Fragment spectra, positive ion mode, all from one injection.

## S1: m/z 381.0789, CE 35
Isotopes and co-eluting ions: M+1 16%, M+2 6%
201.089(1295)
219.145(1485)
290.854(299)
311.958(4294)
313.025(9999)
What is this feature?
Reads as inorganic or metal-containing ion. A better scan would help confirm this. RT 395 s.

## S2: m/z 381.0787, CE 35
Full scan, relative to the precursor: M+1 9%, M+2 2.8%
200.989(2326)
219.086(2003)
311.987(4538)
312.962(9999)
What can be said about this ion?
Reads as inorganic or metal-containing ion. RT 388 s.

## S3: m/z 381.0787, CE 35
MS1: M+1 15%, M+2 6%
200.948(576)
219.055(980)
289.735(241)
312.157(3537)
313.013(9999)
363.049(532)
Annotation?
Reads as inorganic or metal-containing ion. A better scan would help confirm this. RT 376 s.

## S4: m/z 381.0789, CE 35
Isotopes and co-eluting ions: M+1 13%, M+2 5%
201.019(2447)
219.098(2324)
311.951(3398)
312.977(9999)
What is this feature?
Reads as inorganic or metal-containing ion. A better scan would help confirm this. RT 391 s.

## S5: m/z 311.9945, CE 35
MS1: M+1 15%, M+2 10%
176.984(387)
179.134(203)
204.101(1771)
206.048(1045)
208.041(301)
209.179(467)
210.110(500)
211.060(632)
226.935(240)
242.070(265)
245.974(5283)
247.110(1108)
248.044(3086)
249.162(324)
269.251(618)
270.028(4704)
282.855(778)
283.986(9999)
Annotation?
Reads as inorganic or metal-containing ion. A better scan would help confirm this. RT 366 s.

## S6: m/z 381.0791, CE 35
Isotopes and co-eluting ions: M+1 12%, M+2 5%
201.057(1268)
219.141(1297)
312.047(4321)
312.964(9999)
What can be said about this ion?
Reads as inorganic or metal-containing ion. A better scan would help confirm this. RT 397 s.

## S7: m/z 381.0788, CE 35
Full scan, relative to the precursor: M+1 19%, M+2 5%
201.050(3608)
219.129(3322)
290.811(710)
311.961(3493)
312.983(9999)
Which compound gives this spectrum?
Reads as inorganic or metal-containing ion. RT 383 s.

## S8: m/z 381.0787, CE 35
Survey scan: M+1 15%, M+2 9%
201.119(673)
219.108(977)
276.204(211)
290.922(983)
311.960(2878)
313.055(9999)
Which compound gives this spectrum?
Reads as inorganic or metal-containing ion. A better scan would help confirm this. RT 380 s.

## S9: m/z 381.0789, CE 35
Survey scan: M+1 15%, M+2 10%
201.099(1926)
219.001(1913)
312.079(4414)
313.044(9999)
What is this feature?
Reads as inorganic or metal-containing ion. A better scan would help confirm this. RT 393 s.

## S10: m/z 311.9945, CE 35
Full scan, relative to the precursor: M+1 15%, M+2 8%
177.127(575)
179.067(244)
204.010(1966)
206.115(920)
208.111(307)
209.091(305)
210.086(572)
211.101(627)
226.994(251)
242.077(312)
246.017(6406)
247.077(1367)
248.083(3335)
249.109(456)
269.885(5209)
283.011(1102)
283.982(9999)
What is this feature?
Reads as inorganic or metal-containing ion. A better scan would help confirm this. RT 368 s.

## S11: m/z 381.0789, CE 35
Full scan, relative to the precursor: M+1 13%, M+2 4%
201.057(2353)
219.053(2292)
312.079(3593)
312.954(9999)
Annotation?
Reads as inorganic or metal-containing ion. A better scan would help confirm this. RT 385 s.

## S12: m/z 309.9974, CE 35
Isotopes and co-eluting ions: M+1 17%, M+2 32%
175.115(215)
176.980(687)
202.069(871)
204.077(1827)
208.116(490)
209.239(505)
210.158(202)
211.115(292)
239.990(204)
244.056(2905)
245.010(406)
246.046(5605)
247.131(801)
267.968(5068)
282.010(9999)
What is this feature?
Reads as inorganic or metal-containing ion. A better scan would help confirm this. RT 365 s.

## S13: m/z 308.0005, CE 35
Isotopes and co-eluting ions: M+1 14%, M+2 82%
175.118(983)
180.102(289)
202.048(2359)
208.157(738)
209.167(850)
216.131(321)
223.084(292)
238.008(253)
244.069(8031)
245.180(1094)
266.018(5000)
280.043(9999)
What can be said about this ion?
Reads as inorganic or metal-containing ion. A better scan would help confirm this. RT 367 s.

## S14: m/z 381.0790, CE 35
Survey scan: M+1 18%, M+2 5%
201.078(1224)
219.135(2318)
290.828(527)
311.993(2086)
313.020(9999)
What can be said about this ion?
Reads as inorganic or metal-containing ion. A better scan would help confirm this. RT 381 s.

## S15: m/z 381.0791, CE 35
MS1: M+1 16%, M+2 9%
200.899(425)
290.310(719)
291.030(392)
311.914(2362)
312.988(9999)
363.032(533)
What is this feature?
Reads as inorganic or metal-containing ion. A better scan would help confirm this. RT 377 s.

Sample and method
Study organism: Brassica oleracea var. capitata
Mass spectrometer: LTQ-FT (Thermo Fisher Scientific)
This injection: organism: Brassica oleracea var. capitata; cultivar: K7-705; tissue: leaf
Data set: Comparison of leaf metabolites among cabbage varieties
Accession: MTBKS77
